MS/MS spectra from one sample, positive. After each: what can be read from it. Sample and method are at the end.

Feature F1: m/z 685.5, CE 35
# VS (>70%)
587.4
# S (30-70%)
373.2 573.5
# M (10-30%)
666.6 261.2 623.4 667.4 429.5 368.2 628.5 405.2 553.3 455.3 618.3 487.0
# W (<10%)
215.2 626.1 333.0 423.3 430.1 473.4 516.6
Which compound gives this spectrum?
Ion formula probably C38H70O8P+. A better scan would help confirm this. It comes off at 2564 s.

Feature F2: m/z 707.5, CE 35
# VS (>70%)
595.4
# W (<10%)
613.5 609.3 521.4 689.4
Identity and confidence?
Ion formula probably C38H69NaO8P+. Another ion of the same compound would help confirm this. It comes off at 2564 s.

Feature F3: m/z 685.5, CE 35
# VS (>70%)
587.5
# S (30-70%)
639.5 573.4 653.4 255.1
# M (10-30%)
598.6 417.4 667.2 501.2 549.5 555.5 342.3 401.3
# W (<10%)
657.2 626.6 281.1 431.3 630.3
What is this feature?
Ion formula probably C38H70O8P+. A better scan would help confirm this. It comes off at 2566 s.

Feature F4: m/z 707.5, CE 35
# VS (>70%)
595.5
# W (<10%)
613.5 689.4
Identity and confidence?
Ion formula probably C38H69NaO8P+. Another ion of the same compound would help confirm this. It comes off at 2566 s.

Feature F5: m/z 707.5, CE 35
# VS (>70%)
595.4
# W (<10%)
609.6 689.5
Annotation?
Tentatively the lipid PA 35:3 (C38H69O8P, [M+Na]+). Another ion of the same compound would help confirm this. Confidence 0.62. It comes off at 2568 s.

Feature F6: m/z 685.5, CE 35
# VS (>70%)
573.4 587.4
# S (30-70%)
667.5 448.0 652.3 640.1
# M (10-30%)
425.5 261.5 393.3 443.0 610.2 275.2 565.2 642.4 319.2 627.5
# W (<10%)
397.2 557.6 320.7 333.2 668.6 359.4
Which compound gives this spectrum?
Ion formula probably C38H70O8P+. A better scan would help confirm this. It comes off at 2568 s.

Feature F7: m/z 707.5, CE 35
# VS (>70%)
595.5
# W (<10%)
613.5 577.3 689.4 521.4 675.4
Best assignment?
Ion formula probably C38H69NaO8P+. Another ion of the same compound would help confirm this. It comes off at 2569 s.

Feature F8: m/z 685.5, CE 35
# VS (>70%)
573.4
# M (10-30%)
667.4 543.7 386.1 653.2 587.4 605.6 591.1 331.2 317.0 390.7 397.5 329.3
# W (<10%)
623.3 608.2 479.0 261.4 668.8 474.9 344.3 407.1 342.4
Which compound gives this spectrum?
Ion formula probably C38H70O8P+. A better scan would help confirm this. It comes off at 2570 s.

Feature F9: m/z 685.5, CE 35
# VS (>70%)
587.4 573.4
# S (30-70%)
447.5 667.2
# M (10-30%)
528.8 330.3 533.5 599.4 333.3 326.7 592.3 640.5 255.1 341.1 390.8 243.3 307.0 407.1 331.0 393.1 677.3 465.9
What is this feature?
Ion formula probably C38H70O8P+. A better scan would help confirm this. It comes off at 2572 s.

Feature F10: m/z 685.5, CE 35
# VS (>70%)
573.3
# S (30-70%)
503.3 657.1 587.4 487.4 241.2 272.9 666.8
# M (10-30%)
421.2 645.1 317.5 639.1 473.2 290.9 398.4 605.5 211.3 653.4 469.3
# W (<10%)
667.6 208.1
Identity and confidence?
Ion formula probably C38H70O8P+. A better scan would help confirm this. It comes off at 2573 s.

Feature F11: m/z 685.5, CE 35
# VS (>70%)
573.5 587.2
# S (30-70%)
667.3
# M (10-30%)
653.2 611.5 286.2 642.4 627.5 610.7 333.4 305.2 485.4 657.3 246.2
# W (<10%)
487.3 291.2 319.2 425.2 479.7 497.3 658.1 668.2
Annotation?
Ion formula probably C38H70O8P+. A better scan would help confirm this. It comes off at 2575 s.

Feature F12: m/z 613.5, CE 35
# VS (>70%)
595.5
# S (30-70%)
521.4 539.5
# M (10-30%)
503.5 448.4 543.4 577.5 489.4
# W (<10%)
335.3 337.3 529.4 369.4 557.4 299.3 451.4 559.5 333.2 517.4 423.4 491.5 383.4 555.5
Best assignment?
Ion formula probably C39H65O5+. This spectrum alone may not be enough to confirm it. It comes off at 2628 s.

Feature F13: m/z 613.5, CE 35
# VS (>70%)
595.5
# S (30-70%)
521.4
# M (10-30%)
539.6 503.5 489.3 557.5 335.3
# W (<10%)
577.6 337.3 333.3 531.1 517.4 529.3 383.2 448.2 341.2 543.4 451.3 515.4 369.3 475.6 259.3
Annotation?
Ion formula probably C39H65O5+. This spectrum alone may not be enough to confirm it. It comes off at 2639 s.

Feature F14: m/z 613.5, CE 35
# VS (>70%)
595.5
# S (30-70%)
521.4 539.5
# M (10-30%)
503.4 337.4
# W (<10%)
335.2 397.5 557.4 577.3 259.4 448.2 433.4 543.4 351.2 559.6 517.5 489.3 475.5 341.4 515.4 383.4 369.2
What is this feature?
Ion formula probably C39H65O5+. This spectrum alone may not be enough to confirm it. It comes off at 2643 s.

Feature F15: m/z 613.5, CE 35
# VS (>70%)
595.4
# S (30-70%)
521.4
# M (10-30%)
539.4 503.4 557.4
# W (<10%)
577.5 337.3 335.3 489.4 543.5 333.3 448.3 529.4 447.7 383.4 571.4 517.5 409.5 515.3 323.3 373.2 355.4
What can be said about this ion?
Ion formula probably C39H65O5+. This spectrum alone may not be enough to confirm it. It comes off at 2645 s.

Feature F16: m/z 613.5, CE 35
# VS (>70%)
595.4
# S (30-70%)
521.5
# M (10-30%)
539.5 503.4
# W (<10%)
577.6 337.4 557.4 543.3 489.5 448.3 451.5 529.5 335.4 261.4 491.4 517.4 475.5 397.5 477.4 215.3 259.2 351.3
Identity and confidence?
Ion formula probably C39H65O5+. This spectrum alone may not be enough to confirm it. It comes off at 2646 s.

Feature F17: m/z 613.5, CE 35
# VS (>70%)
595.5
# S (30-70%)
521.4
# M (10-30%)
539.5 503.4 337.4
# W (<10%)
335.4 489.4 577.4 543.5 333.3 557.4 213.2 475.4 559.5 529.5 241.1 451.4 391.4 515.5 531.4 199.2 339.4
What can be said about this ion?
Ion formula probably C39H65O5+. This spectrum alone may not be enough to confirm it. It comes off at 2648 s.

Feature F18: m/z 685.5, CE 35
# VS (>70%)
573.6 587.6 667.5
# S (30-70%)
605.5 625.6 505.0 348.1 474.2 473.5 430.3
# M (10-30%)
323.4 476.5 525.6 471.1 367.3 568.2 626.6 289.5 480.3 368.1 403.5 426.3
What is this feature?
Ion formula probably C38H70O8P+. A better scan would help confirm this. It comes off at 2648 s.

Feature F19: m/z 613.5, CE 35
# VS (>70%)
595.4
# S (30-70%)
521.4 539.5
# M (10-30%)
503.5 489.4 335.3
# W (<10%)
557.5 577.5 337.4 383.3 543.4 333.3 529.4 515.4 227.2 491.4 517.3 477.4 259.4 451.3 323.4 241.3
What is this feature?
Ion formula probably C39H65O5+. This spectrum alone may not be enough to confirm it. It comes off at 2650 s.

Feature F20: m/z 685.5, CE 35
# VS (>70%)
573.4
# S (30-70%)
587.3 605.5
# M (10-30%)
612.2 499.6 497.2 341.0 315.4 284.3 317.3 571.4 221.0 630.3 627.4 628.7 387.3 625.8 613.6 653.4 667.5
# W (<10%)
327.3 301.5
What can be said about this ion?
Ion formula probably C38H70O8P+. A better scan would help confirm this. It comes off at 2650 s.

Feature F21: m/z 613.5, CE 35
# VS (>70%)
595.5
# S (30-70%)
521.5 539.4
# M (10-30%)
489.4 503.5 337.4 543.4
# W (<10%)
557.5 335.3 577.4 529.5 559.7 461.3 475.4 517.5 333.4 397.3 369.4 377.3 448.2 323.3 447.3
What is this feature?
Ion formula probably C39H65O5+. It comes off at 2651 s.

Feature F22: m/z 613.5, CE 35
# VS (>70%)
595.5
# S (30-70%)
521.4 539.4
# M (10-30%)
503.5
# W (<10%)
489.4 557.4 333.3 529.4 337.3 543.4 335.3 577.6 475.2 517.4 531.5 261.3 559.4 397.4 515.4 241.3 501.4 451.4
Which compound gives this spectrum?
Ion formula probably C39H65O5+. This spectrum alone may not be enough to confirm it. It comes off at 2653 s.

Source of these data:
Species named by the depositors: Brassica oleracea var. capitata
MS platform: LTQ-FT (Thermo Fisher Scientific)
Sample metadata: organism: Brassica oleracea var. capitata; cultivar: Satsukiou; tissue: leaf
Dataset: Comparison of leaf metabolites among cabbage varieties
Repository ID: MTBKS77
